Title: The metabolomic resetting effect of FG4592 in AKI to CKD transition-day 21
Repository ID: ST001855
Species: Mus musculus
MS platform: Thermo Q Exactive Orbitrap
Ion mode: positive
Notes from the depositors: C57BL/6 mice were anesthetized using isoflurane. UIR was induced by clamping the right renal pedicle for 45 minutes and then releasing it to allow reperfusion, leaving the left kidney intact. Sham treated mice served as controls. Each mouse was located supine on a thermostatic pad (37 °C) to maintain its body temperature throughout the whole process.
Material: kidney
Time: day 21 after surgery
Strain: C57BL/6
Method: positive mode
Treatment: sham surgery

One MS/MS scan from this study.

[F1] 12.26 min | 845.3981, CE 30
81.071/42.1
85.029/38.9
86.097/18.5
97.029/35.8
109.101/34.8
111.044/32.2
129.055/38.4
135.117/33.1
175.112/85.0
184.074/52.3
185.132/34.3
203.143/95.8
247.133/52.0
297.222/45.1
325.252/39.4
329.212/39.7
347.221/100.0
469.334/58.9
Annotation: By mass alone: 135.117 C10H15+, 129.055 C6H9O3+, 111.044 C6H7O2+, 109.101 C8H13+, 97.029 C5H5O2+, 86.097 C5H12N+, 85.029 C4H5O2+, 81.071 C6H9+.
